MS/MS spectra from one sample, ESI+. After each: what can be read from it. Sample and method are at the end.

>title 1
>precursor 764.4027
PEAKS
(136.0781 29)
(199.1420 27)
(256.1446 56) C15H18N3O+
(261.1223 30) C14H17N2O3+
(284.1409 90)
(285.1369 19)
(289.1173 29)
(306.1400 19) C10H20N5O6+
(403.2012 100)
(404.1924 30)
Result: Tentatively CC(C)C(N)C(=O)NC(C(=O)NC(Cc1ccc(O)cc1)C(=O)N1CCCC1C(=O)NC(Cc1c[nH]c2ccccc12)C(=O)NC(C(=O)O)C(C)O)C(C)C or a related isomer (C39H53N7O9, [M+H]+). This scan alone may not settle the call. Elutes at 3.5 min.
Structure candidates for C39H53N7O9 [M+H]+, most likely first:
CC(C)C(N)C(=O)NC(C(=O)NC(Cc1ccc(O)cc1)C(=O)N1CCCC1C(=O)NC(Cc1c[nH]c2ccccc12)C(=O)NC(C(=O)O)C(C)O)C(C)C (0.52)
none of these (0.48)

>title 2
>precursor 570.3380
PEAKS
(104.1079 18) C5H14NO+
(184.0341 5)
(184.0733 100)
(215.1705 5)
(392.2776 14) C23H38NO4+ (loss of C3H15O6P)
(393.2761 6) C20H42O5P+ (loss of C6H11NO5)
(412.1963 7)
(452.2437 5)
(552.3292 6) C26H51NO9P+ (loss of H2O)
(568.2193 5)
Result: Tentatively the lipid LPC 18:1;O3 (C26H52NO10P, [M+H]+). This scan alone may not settle the call. Elutes at 3.8 min.

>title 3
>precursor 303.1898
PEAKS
(107.0858 8) C8H11+ (loss of C6H16N2O5)
(130.1197 7)
(143.1172 34) C7H15N2O+ (loss of C7H12O4)
(144.0657 13) C6H10NO3+ (loss of C8H17NO2)
(144.1012 100) C7H14NO2+ (loss of C7H13NO3)
(145.1019 11)
(166.0892 6)
(227.0790 7)
(246.0627 7)
(246.1162 6)
Result: Best ion formula, uncertain: C14H27N2O5+. Elutes at 2.8 min.

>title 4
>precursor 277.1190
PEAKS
(103.0527 8) C8H7+ (loss of C6H10N2O4)
(108.0475 7)
(120.0814 100) C8H10N+ (loss of C6H7NO4)
(121.0871 13)
(124.0862 12)
(149.0196 8)
(156.0117 11)
(163.0834 6)
(204.0422 22)
(231.1169 7)
Result: C14H17N2O4+; most likely C14H16N2O4 as [M+H]+. No structure assigned. This scan alone may not settle the call. Elutes at 2.9 min.

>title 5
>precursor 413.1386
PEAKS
(110.0735 7)
(136.0366 10)
(136.0618 100)
(137.0647 24)
(162.0413 64)
(163.0424 14)
(187.1132 7)
(281.0941 17) C9H17N2O8+ (loss of C6H4N4)
(337.2010 7)
(339.2004 7)
Result: Likely N6-Threonylcarbamoyladenosine, CC(O)C(NC(=O)Nc1ncnc2c1ncn2C1OC(CO)C(O)C1O)C(=O)O (C15H20N6O8, [M+H]+). Elutes at 2.3 min.
Structure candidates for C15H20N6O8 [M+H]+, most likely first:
N6-Threonylcarbamoyladenosine, CC(O)C(NC(=O)Nc1ncnc2c1ncn2C1OC(CO)C(O)C1O)C(=O)O (0.75)
none of these (0.25)

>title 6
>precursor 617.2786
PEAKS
(155.0807 29) C7H11N2O2+
(159.0779 13) C6H11N2O3+
(185.0603 10)
(217.1204 21)
(256.1304 38)
(274.1407 100)
(275.1374 15)
(337.1050 11)
(540.0063 22)
(558.0197 16)
Result: C25H41N6O12+; most likely C25H40N6O12 as [M+H]+. No structure assigned. This scan alone may not settle the call. Elutes at 2.6 min.

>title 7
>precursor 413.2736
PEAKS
(141.0986 5)
(157.1311 8)
(167.0946 7)
(183.1453 5)
(184.0747 12)
(229.1541 100) C11H21N2O3+ (loss of C9H16N2O2)
(230.1570 20)
(241.1414 5) C13H21O4+ (loss of C7H16N4O)
(333.1256 5)
(362.1161 8)
Result: C20H37N4O5+; most likely C20H36N4O5 as [M+H]+. No structure assigned. Elutes at 3.0 min.
Structure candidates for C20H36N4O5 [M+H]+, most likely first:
CCC(C)C(NC(=O)C1CCCN1C(=O)C(NC(=O)C(C)N)C(C)CC)C(=O)O (in silico) (0.06)
CCC(C)C(N)C(=O)NC(C)C(=O)N1CCCC1C(=O)NC(C(=O)O)C(C)CC (in silico) (0.05)
none of these (0.89)

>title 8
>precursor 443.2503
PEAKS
(120.0803 12) C8H10N+
(146.0589 50) C9H8NO+
(147.0648 23)
(169.1392 13)
(177.1050 11)
(185.0935 20)
(213.0893 10) C14H13O2+
(215.1370 100) C10H19N2O3+
(216.1403 20)
(237.0851 30)
Result: C20H35N4O7+; most likely C20H34N4O7 as [M+H]+. No structure assigned. This scan alone may not settle the call. Elutes at 2.5 min.
Structure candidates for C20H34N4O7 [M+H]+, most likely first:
CC(C)C(NC(=O)C1CCCN1C(=O)C(NC(=O)C(N)CCC(=O)O)C(C)C)C(=O)O (in silico) (0.15)
none of these (0.85)

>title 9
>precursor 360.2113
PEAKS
(120.0839 12)
(138.0956 11)
(141.0994 17)
(144.1046 10)
(145.1170 10)
(156.1029 19) C8H14NO2+
(183.1143 14)
(184.0984 11)
(201.1232 100) C9H17N2O3+ (loss of C7H13NO3)
(202.1222 14) C13H16NO+ (loss of C3H14N2O5)
Result: Tentatively Asp-Leu-Ile, CCC(C)C(NC(=O)C(CC(C)C)NC(=O)C(N)CC(=O)O)C(=O)O or a related isomer (C16H29N3O6, [M+H]+). This scan alone may not settle the call. Elutes at 3.1 min.
Structure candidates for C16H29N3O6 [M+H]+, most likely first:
Asp-Ile-Ile, CCC(C)C(NC(=O)C(NC(=O)C(N)CC(=O)O)C(C)CC)C(=O)O (0.10)
Asp-Leu-Ile, CCC(C)C(NC(=O)C(CC(C)C)NC(=O)C(N)CC(=O)O)C(=O)O (0.07)
Asp-Leu-Leu, CC(C)CC(NC(=O)C(CC(C)C)NC(=O)C(N)CC(=O)O)C(=O)O (0.07)
Asp-Ile-Leu, CCC(C)C(NC(=O)C(N)CC(=O)O)C(=O)NC(CC(C)C)C(=O)O (0.07)
none of these (0.69)

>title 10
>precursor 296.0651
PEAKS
(104.1072 100) C5H14NO+ choline
(119.0620 6)
(134.0253 9)
(155.0796 6)
(169.9847 11)
(180.9050 10)
(184.9768 6) C5H7KO3P+ (loss of C3H13NO3)
(205.0729 10)
(230.1353 18)
(236.9980 23)
Result: Likely Glycero-3-phosphocholine, C[N+](C)(C)CCOP(=O)([O-])OCC(O)CO (C8H20NO6P, [M+K]+). This scan alone may not settle the call. Elutes at 0.3 min.
Structure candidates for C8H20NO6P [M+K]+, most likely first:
Glycero-3-phosphocholine, C[N+](C)(C)CCOP(=O)([O-])OCC(O)CO (0.80)
none of these (0.20)

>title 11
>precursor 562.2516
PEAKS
(126.0232 100) C2H8NO3S+
(149.1313 22) C11H17+
(159.1173 22) C12H15+
(161.1313 39) C12H17+
(201.1670 26) C12H25S+
(215.1796 38) C16H23+
(321.2520 18)
(339.2205 21)
(339.2641 30) C24H35O+
(464.2737 38)
Result: C26H44NO8S2+; most likely C26H45NO9S2 as [M+H-H2O]+. No structure assigned. This scan alone may not settle the call. Elutes at 4.0 min.
Structure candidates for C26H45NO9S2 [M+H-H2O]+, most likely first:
Taurochenodeoxycholic acid 3-sulfate, CC(CCC(=O)NCCS(=O)(=O)O)C1CCC2C3C(O)CC4CC(OS(=O)(=O)O)CCC4(C)C3CCC12C (0.26)
Taurochenodeoxycholic acid 7-sulfate, CC(CCC(=O)NCCS(=O)(=O)O)C1CCC2C3C(OS(=O)(=O)O)CC4CC(O)CCC4(C)C3CCC12C (0.03)
none of these (0.71)

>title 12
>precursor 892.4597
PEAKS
(136.0773 13) C8H10NO+
(199.1476 15) C15H19+
(248.1243 30)
(256.1421 21)
(284.1350 41)
(385.1798 22)
(513.2520 19)
(531.2565 100)
(532.2594 28)
(694.3276 16)
Result: [M+H]+ of C44H61N9O11; probably CC(C)C(N)C(=O)NC(C(=O)NC(Cc1ccc(O)cc1)C(=O)N1CCCC1C(=O)NC(Cc1c[nH]c2ccccc12)C(=O)NC(C(=O)NC(CCC(N)=O)C(=O)O)C(C)O)C(C)C or a near isomer. Class: Polypeptides. This scan alone may not settle the call. Elutes at 3.4 min.
Structure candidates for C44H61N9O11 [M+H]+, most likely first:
CC(C)C(N)C(=O)NC(C(=O)NC(Cc1ccc(O)cc1)C(=O)N1CCCC1C(=O)NC(Cc1c[nH]c2ccccc12)C(=O)NC(C(=O)NC(CCC(N)=O)C(=O)O)C(C)O)C(C)C (0.72)
none of these (0.28)

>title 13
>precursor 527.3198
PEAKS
(183.1155 11) C14H15+
(200.1374 59)
(201.1292 11) C14H17O+
(211.1066 17) C10H15N2O3+
(228.1345 55) C10H18N3O3+
(229.1554 100) C11H21N2O3+
(230.1580 16)
(240.1342 25) C11H18N3O3+
(282.1436 12) C13H20N3O4+
(299.1690 13)
Result: C24H43N6O7+; most likely C24H42N6O7 as [M+H]+. No structure assigned. This scan alone may not settle the call. Elutes at 3.2 min.

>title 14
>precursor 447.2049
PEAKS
(161.0976 29)
(185.0983 27) C10H17OS+
(187.1119 29) C13H15O+
(253.1957 100)
(254.1993 22)
(271.2053 70)
(277.1962 26) C18H29S+ (loss of C3H6O8)
(295.2031 42)
(331.2263 49) C18H35O3S+ (loss of C3O5)
(411.1828 39) C21H31O6S+ (loss of 2 H2O)
Result: C21H35O8S+; most likely C21H34O8S as [M+H]+. No structure assigned. Class: Steroids and steroid derivatives. Elutes at 4.0 min.

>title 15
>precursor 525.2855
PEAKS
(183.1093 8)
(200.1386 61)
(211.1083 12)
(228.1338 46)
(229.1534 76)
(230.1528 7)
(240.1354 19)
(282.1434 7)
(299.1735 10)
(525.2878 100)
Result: [M+Na]+ of C22H46O12; best candidate, uncertain: undecaethylene glycol, OCCOCCOCCOCCOCCOCCOCCOCCOCCOCCOCCO. Another ion of the same compound would help confirm this. Elutes at 3.1 min.

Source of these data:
Source given for the study: animalia
Acquired on: maXis
Preparation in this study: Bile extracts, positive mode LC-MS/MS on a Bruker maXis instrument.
Method: positive mode LC-MS/MS, maXis
Material: bile
Dataset: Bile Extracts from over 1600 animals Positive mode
